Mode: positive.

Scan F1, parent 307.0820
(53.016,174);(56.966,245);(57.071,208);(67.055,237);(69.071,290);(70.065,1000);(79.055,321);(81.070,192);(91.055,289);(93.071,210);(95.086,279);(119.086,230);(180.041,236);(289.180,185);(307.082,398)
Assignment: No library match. Ranked ion formulas (unconfirmed): C16H11N4O3+ 0.29. By mass alone: 119.086 C9H11+, 95.086 C7H11+, 93.071 C7H9+, 91.055 C7H7+, 81.070 C6H9+, 79.055 C6H7+, 70.065 C4H8N+, 69.071 C5H9+, 67.055 C5H7+, 57.071 C4H9+. Commonly read as 91.055 (benzyl or tropylium), 70.065 (proline immonium), though other structures fit. Observed at 240 s.

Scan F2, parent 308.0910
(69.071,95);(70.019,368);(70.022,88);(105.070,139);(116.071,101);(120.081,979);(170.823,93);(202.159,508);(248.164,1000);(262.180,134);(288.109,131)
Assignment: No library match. No confident formula. By mass alone: 120.081 C8H10N+, 116.071 C5H10NO2+, 105.070 C8H9+, 69.071 C5H9+. Commonly read as 120.081 (phenylalanine immonium), though other structures fit. Observed at 240 s.

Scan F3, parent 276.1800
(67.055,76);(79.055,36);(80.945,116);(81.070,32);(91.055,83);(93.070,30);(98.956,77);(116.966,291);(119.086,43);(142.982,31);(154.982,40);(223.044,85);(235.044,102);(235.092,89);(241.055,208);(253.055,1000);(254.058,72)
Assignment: Ion formula probably C13H26NO5+. This spectrum alone may not be enough to confirm it. Some main peaks are unassigned, so the spectrum may be mixed. Observed at 241 s.

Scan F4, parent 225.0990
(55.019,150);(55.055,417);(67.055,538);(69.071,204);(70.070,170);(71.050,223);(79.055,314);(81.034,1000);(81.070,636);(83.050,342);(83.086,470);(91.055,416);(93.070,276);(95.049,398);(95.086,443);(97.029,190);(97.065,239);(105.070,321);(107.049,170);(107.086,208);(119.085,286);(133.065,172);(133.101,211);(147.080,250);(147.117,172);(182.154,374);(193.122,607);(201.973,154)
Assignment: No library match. No confident formula. By mass alone: 107.086 C8H11+, 105.070 C8H9+, 95.086 C7H11+, 93.070 C7H9+, 91.055 C7H7+, 83.086 C6H11+, 81.070 C6H9+, 79.055 C6H7+, 69.071 C5H9+, 67.055 C5H7+, 55.055 C4H7+, 55.019 C3H3O+. Commonly read as 91.055 (benzyl or tropylium), though other structures fit. Observed at 241 s.

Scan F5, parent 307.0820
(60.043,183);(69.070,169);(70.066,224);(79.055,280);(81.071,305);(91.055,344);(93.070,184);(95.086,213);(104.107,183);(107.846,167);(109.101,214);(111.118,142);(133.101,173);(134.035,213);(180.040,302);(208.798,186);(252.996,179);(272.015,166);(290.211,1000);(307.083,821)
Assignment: The ion is C16H11N4O3+. This scan alone may not settle the call. Observed at 242 s.

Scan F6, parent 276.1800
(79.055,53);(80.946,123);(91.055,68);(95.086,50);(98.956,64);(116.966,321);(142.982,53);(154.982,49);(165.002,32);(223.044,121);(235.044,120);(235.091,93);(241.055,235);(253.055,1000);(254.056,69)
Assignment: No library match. No confident formula. By mass alone: 95.086 C7H11+, 91.055 C7H7+, 79.055 C6H7+. Observed at 242 s.

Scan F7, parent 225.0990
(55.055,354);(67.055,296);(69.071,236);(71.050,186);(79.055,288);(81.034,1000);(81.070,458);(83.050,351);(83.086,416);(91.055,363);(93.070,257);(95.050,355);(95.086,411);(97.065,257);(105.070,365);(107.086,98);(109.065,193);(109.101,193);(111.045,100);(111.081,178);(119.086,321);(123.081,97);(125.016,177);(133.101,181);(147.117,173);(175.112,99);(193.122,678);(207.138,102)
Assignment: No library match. No confident formula. By mass alone: 133.101 C10H13+, 119.086 C9H11+, 109.101 C8H13+, 107.086 C8H11+, 105.070 C8H9+, 95.086 C7H11+, 93.070 C7H9+, 91.055 C7H7+, 83.086 C6H11+, 81.070 C6H9+, 79.055 C6H7+, 69.071 C5H9+, 67.055 C5H7+, 55.055 C4H7+. Commonly read as 91.055 (benzyl or tropylium), though other structures fit. Observed at 243 s.

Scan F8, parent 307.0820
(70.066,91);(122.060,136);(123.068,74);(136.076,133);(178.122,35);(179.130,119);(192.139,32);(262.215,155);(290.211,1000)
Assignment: The ion is C16H11N4O3+. This scan alone may not settle the call. Observed at 243 s.

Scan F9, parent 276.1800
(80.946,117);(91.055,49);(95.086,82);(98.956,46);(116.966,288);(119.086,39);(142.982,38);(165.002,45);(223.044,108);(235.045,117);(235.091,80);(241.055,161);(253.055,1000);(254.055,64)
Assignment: Ion formula probably C13H26NO5+. This spectrum alone may not be enough to confirm it. Some main peaks are unassigned, so the spectrum may be mixed. Observed at 243 s.

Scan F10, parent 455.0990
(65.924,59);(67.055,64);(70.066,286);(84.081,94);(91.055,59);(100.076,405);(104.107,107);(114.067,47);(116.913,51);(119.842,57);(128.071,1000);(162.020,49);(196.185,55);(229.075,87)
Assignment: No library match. No confident formula. By mass alone: 104.107 C5H14NO+, 91.055 C7H7+, 84.081 C5H10N+, 70.066 C4H8N+, 67.055 C5H7+. Commonly read as 70.066 (proline immonium), though other structures fit. Observed at 244 s.

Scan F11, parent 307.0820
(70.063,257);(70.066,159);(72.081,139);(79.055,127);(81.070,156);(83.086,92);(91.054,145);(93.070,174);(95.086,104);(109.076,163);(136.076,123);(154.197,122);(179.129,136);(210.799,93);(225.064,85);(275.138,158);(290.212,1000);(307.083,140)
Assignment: The ion is C16H11N4O3+. This scan alone may not settle the call. Observed at 244 s.

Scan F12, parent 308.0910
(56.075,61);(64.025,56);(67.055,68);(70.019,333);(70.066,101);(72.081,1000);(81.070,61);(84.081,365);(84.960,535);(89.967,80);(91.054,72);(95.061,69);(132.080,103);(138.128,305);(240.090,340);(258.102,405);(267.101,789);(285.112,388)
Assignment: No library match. No confident formula. By mass alone: 138.128 C9H16N+, 95.061 C5H7N2+, 91.054 C7H7+, 84.081 C5H10N+, 81.070 C6H9+, 72.081 C4H10N+, 70.066 C4H8N+, 67.055 C5H7+. Commonly read as 84.081 (lysine or pipecolate immonium), though other structures fit. Observed at 244 s.

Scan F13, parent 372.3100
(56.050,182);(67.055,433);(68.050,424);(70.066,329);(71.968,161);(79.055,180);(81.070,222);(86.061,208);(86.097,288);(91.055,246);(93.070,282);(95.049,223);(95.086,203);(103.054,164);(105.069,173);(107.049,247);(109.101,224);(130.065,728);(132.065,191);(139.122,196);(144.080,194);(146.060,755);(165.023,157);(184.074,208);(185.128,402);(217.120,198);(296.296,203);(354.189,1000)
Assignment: Ion formula probably C21H42NO4+. This scan alone may not settle the call. (p = 0.82). Observed at 244 s.
Peak formulas, by exact mass: 296.296: C19H38NO+ | 144.080: C10H10N+ | 132.065: C5H10NO3+ | 130.065: C9H8N+ | 109.101: C8H13+ | 107.049: C7H7O+ | 105.069: C8H9+ | 103.054: C8H7+ | 95.086: C7H11+ | 95.049: C6H7O+ | 93.070: C7H9+ | 91.055: C7H7+ | 86.097: C5H12N+ | 86.061: C4H8NO+ | 81.070: C6H9+ | 79.055: C6H7+ | 70.066: C4H8N+ | 68.050: C4H6N+ | 67.055: C5H7+ | 56.050: C3H6N+

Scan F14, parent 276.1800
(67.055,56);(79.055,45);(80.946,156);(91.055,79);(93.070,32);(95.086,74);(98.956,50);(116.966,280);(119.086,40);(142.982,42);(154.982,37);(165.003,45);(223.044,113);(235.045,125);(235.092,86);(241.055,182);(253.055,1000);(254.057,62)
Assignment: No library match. No confident formula. By mass alone: 95.086 C7H11+, 91.055 C7H7+, 67.055 C5H7+. Observed at 245 s.

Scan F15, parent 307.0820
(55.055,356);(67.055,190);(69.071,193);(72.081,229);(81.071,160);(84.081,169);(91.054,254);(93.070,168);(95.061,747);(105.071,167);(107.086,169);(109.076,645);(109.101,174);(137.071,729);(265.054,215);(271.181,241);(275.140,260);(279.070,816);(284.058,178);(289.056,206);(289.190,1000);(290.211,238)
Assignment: The ion is C16H11N4O3+. This scan alone may not settle the call. Observed at 245 s.

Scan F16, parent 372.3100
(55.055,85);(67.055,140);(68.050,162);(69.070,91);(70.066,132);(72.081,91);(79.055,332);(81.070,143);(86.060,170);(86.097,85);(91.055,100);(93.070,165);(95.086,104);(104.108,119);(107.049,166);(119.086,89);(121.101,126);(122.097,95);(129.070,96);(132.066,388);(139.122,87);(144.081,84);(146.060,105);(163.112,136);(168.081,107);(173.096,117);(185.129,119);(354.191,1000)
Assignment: The ion is C21H42NO4+. Likely class: Fatty Acyls. This scan alone may not settle the call. (p = 0.93). Observed at 246 s.
Peak formulas, by exact mass: 173.096: C12H13O+ | 163.112: C11H15O+ | 144.081: C10H10N+ | 132.066: C5H10NO3+ | 129.070: C10H9+ | 122.097: C8H12N+ | 121.101: C9H13+ | 119.086: C9H11+ | 107.049: C7H7O+ | 104.108: C5H14NO+ | 95.086: C7H11+ | 93.070: C7H9+ | 91.055: C7H7+ | 86.097: C5H12N+ | 86.060: C4H8NO+ | 81.070: C6H9+ | 79.055: C6H7+ | 72.081: C4H10N+ | 70.066: C4H8N+ | 69.070: C5H9+ | 68.050: C4H6N+ | 67.055: C5H7+ | 55.055: C4H7+

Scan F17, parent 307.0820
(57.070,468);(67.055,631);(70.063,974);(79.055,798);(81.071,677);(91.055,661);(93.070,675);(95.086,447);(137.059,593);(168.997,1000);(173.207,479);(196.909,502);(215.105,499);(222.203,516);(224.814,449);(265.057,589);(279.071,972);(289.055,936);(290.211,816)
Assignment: The ion is C16H11N4O3+. This scan alone may not settle the call. Observed at 246 s.

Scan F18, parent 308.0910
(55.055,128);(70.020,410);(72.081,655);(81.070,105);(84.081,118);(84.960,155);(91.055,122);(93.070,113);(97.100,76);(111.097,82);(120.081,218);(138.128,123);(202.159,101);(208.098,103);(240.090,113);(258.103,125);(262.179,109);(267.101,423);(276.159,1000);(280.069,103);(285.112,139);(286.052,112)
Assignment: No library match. No confident formula. By mass alone: 120.081 C8H10N+, 93.070 C7H9+, 91.055 C7H7+, 84.081 C5H10N+, 81.070 C6H9+, 72.081 C4H10N+, 55.055 C4H7+. Commonly read as 120.081 (phenylalanine immonium), though other structures fit. Observed at 246 s.

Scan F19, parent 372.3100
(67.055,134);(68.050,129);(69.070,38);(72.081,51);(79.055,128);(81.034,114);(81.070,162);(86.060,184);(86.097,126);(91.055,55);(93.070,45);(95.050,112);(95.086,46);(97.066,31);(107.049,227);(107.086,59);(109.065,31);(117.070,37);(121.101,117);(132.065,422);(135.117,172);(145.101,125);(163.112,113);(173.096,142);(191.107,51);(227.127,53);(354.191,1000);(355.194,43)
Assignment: Ion formula probably C21H42NO4+. This scan alone may not settle the call. (p = 0.82). Observed at 247 s.
Peak formulas, by exact mass: 191.107: C12H15O2+ | 173.096: C12H13O+ | 163.112: C11H15O+ | 145.101: C11H13+ | 135.117: C10H15+ | 132.065: C5H10NO3+ | 121.101: C9H13+ | 107.086: C8H11+ | 107.049: C7H7O+ | 95.086: C7H11+ | 95.050: C6H7O+ | 93.070: C7H9+ | 91.055: C7H7+ | 86.097: C5H12N+ | 86.060: C4H8NO+ | 81.070: C6H9+ | 81.034: C5H5O+ | 79.055: C6H7+ | 72.081: C4H10N+ | 68.050: C4H6N+ | 67.055: C5H7+

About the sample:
Organism: Papio
Instrument: Q Exactive
Preparation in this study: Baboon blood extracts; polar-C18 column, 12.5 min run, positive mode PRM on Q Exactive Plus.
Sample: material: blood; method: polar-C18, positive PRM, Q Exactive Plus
Project: Massive UTEP BB Pos PRM 04192019
